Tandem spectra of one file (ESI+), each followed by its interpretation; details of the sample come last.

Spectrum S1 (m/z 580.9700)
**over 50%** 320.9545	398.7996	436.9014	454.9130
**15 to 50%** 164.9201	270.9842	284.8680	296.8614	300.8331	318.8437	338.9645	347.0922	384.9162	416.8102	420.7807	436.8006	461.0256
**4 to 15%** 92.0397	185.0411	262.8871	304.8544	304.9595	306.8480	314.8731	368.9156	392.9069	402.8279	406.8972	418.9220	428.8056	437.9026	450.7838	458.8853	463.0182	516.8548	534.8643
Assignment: Likely inorganic or metal-containing ion. Retention time: 204 s.

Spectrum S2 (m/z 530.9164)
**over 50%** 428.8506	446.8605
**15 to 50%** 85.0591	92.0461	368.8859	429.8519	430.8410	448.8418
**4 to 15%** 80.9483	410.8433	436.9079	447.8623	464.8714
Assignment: Likely inorganic or metal-containing ion. Retention time: 218 s.

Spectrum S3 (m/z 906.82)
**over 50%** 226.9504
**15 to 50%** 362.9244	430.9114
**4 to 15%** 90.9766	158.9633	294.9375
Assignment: Probably not a sample metabolite as such: salt cluster ion, C13H13O26Na14+. Retention time: 153 s.

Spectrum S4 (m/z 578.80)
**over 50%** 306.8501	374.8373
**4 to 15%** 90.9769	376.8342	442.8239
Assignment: Likely inorganic or metal-containing ion. Retention time: 159 s.

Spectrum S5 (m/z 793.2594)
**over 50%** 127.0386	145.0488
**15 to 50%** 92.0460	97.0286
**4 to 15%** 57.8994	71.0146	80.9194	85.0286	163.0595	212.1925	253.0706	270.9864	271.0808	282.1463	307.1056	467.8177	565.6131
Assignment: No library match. Formula: undetermined. Low-mass fragments fit 97.0286 C5H5O2+, 85.0286 C4H5O2+. Retention time: 208 s.

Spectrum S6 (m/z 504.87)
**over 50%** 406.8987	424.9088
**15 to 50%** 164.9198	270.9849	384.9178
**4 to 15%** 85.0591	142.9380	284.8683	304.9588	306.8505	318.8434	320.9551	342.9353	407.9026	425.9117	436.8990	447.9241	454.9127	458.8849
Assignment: Likely inorganic or metal-containing ion. Retention time: 205 s.

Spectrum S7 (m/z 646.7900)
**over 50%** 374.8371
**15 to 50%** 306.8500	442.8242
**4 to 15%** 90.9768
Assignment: Likely inorganic or metal-containing ion. Retention time: 159 s.

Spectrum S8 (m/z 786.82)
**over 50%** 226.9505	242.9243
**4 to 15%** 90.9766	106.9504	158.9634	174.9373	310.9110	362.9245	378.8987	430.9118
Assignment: Probably not a sample metabolite as such: salt cluster ion, C11H7O18F6Na9K+. Retention time: 154 s.

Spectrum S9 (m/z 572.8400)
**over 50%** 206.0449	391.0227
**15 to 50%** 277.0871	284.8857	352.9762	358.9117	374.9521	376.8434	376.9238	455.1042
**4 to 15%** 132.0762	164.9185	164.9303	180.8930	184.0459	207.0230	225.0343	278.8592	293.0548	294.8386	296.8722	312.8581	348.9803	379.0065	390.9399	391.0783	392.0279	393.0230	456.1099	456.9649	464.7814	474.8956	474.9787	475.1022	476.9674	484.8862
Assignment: Likely inorganic or metal-containing ion. This scan alone may not settle the call. Retention time: 170 s.

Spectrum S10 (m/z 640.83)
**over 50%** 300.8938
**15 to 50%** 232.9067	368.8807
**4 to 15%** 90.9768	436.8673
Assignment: Likely inorganic or metal-containing ion. Retention time: 158 s.

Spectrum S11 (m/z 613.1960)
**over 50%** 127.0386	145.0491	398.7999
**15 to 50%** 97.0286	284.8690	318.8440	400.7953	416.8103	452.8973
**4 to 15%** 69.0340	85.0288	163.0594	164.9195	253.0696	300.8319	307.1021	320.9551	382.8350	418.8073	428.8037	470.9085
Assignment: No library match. Formula: undetermined. Low-mass fragments fit 97.0286 C5H5O2+, 85.0288 C4H5O2+, 69.0340 C4H5O+. Retention time: 199 s.

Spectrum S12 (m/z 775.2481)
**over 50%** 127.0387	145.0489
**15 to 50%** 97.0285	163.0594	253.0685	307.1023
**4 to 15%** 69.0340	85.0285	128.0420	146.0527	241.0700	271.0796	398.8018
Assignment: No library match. Formula: undetermined. Low-mass fragments fit 97.0285 C5H5O2+, 85.0285 C4H5O2+, 69.0340 C4H5O+. Retention time: 199 s.

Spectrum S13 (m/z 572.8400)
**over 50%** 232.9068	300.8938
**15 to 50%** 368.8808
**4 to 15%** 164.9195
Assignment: Likely inorganic or metal-containing ion. Retention time: 158 s.

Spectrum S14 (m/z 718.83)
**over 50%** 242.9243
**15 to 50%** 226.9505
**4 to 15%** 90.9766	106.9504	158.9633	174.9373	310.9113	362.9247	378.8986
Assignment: Probably not a sample metabolite as such: salt cluster ion, C10H10O20Na10K+. Retention time: 154 s.

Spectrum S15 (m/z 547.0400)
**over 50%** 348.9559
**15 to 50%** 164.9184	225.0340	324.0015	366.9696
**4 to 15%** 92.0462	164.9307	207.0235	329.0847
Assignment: Likely inorganic or metal-containing ion. Retention time: 176 s.

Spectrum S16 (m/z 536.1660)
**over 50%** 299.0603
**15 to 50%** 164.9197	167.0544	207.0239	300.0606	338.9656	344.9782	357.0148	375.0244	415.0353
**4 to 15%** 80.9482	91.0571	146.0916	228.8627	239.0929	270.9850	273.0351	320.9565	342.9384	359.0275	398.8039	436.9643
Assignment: Likely siloxane background ion. This scan alone may not settle the call. Retention time: 190 s.

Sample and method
Species: Nostoc punctiforme
Acquired on: Q Exactive
Preparation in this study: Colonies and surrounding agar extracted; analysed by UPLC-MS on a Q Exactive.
Strain: ATCC 29133 (PCC 73102)
Genotype: pks2 knockout
Extract: agar surrounding colonies
Title: Nostoc punctiforme ATCC 29133
